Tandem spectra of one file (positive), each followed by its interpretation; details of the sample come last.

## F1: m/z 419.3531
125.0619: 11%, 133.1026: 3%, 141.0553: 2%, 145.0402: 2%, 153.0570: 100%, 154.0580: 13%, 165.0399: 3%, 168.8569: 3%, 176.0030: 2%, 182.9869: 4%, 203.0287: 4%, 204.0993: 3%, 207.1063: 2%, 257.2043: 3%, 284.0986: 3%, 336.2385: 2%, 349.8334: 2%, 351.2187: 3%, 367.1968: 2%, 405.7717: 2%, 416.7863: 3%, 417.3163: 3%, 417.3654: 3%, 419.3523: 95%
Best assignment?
Best ion formula, uncertain: C27H47O3+. This scan alone may not settle the call. Much of the strong signal is not assigned to this ion. Observed at 12.4 min.

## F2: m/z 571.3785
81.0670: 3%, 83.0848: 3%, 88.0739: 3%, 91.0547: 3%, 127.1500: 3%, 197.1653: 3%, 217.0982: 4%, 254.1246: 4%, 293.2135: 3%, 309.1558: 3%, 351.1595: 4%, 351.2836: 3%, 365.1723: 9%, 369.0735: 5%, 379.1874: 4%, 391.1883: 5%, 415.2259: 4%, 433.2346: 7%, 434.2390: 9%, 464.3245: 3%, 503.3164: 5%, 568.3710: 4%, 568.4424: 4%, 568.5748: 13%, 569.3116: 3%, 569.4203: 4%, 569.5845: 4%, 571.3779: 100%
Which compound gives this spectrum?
Best ion formula, uncertain: C38H51O4+. This scan alone may not settle the call. Observed at 12.2 min.

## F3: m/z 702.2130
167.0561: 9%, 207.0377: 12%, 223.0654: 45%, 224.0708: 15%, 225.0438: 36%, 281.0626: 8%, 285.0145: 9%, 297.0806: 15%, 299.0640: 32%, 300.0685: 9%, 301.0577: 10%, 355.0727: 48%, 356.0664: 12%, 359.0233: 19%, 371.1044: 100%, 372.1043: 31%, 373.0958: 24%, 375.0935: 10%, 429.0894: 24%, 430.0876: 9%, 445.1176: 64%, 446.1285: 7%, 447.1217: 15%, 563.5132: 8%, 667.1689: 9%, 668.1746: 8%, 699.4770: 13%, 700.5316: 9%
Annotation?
Reads as siloxane background ion. Observed at 12.2 min.

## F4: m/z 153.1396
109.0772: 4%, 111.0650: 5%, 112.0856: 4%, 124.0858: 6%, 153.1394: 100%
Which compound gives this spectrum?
Best ion formula, uncertain: C9H17N2+. This scan alone may not settle the call. Observed at 12.5 min.

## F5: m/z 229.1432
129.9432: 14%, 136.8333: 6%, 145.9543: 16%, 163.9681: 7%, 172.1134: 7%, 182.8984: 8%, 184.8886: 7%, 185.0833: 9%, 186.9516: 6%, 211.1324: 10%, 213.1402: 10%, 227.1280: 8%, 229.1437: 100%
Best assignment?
Best ion formula, uncertain: C12H21O4+. May be an in-source fragment. Observed at 12.2 min.

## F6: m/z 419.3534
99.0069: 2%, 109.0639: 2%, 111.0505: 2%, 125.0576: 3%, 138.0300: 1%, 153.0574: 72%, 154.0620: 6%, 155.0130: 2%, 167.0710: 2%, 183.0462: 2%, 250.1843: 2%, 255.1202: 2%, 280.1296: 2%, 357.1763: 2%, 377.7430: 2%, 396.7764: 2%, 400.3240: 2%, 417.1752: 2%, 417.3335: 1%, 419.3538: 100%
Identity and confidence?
Best ion formula, uncertain: C27H47O3+. This scan alone may not settle the call. Observed at 12.5 min.

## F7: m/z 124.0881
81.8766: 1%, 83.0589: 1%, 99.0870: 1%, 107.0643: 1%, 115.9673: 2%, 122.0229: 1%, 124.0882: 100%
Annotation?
Best ion formula, uncertain: C6H10N3+. This scan alone may not settle the call. Observed at 12.3 min.

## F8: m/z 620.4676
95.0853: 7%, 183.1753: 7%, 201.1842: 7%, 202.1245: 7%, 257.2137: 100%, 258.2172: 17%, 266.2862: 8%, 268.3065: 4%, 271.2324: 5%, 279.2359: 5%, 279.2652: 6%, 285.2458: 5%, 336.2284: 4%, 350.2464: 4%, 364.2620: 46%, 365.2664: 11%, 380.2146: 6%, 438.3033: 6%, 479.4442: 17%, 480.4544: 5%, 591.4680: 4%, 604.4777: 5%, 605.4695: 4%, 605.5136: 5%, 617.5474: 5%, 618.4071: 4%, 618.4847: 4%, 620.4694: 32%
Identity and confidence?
Likely formula C33H66NO7P ([M+H]+, ion C33H67NO7P+). Class: Glycerophospholipids. This scan alone may not settle the call. Observed at 12.3 min.
Assigned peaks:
  95.0853 = C7H11+
  183.1753 = C12H23O+
  202.1245 = C13H16NO+
  257.2137 = C18H27N+•
  266.2862 = C18H36N+
  364.2620 = C18H39NO4P+
  620.4694 = C33H67NO7P+ precursor

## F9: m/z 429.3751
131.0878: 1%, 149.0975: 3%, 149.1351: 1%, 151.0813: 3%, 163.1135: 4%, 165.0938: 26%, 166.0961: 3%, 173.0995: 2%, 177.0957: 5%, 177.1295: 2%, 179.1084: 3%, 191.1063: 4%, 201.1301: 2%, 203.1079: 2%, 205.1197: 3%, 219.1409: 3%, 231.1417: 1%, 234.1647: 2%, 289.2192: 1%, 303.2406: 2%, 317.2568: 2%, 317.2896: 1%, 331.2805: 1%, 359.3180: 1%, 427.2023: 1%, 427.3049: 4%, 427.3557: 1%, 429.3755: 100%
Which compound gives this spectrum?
Best ion formula, uncertain: C29H49O2+. Observed at 12.7 min.

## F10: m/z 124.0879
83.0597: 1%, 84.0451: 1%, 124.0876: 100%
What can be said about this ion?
Best ion formula, uncertain: C6H10N3+. This scan alone may not settle the call. Observed at 12.2 min.

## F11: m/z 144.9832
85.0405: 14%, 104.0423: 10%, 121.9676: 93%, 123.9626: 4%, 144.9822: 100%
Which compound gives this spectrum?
Reads as inorganic or metal-containing ion. Observed at 12.8 min.

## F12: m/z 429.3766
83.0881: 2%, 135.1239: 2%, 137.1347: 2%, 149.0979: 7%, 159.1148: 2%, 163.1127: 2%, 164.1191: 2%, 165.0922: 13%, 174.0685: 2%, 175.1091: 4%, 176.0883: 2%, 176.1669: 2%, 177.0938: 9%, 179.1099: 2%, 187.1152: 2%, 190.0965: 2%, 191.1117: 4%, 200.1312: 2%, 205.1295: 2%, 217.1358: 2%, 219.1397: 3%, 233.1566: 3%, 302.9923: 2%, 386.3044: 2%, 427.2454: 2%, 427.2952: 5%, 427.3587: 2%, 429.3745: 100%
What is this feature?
Ion formula C29H49O2+; adduct and structure open. This scan alone may not settle the call. Observed at 12.7 min.

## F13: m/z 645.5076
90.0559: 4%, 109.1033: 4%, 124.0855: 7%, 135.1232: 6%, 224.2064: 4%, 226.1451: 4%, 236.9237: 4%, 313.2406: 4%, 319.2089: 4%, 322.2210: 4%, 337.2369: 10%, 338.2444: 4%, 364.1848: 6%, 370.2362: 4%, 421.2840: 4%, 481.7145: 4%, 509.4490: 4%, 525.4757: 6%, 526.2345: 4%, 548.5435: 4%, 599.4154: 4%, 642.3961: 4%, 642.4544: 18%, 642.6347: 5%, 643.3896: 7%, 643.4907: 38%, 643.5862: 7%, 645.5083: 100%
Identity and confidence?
Best ion formula, uncertain: C40H69O6+. This scan alone may not settle the call. Observed at 12.6 min.

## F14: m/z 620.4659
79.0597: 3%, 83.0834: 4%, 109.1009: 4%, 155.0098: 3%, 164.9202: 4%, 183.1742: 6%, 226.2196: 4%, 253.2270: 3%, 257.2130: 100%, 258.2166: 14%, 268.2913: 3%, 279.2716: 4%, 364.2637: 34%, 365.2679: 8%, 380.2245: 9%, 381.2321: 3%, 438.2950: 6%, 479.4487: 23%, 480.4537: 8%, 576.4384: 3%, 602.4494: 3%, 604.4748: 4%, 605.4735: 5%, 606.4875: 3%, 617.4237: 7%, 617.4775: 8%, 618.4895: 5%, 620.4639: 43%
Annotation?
Likely formula C33H66NO7P ([M+H]+, ion C33H67NO7P+). Class: Glycerophospholipids. This scan alone may not settle the call. Observed at 12.3 min.
Assigned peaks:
  109.1009 = C8H13+
  183.1742 = C12H23O+
  257.2130 = C15H29O3+
  364.2637 = C18H39NO4P+
  479.4487 = C31H59O3+
  620.4639 = C33H67NO7P+ precursor

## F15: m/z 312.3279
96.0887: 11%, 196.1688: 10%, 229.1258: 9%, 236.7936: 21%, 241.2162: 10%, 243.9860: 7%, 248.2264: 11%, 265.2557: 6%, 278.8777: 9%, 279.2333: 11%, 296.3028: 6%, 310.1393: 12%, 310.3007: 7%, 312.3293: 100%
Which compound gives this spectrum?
Best ion formula, uncertain: C20H42NO+. This scan alone may not settle the call. Observed at 12.4 min.

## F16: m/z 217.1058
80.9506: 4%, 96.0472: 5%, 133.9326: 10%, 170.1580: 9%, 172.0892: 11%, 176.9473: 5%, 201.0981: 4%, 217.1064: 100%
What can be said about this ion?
Reads as inorganic or metal-containing ion. This scan alone may not settle the call. Observed at 12.5 min.

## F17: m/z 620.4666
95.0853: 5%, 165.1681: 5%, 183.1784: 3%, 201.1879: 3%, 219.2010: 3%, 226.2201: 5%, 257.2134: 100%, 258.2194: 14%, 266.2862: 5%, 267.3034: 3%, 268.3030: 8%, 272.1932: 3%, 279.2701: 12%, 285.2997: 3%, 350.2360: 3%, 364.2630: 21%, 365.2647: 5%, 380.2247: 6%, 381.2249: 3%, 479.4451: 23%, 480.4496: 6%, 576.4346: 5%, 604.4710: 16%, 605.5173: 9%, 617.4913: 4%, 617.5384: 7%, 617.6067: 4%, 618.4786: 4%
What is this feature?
Tentatively the lipid PE O-28:1 (C33H66NO7P, [M+H]+). Observed at 12.3 min.
Assigned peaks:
  95.0853 = C7H11+
  257.2134 = C15H29O3+
  266.2862 = C18H36N+
  279.2701 = C19H35O+
  364.2630 = C18H39NO4P+
  479.4451 = C31H59O3+

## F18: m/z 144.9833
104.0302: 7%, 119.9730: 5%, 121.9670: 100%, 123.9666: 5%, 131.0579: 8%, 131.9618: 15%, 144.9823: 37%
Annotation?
Reads as inorganic or metal-containing ion. Observed at 12.8 min.

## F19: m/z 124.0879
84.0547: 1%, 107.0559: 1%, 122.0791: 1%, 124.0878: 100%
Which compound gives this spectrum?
Likely formula C6H9N3 ([M+H]+, ion C6H10N3+). Observed at 12.8 min.

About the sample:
Organism or sample type: Mus musculus
MS platform: maXis
Preparation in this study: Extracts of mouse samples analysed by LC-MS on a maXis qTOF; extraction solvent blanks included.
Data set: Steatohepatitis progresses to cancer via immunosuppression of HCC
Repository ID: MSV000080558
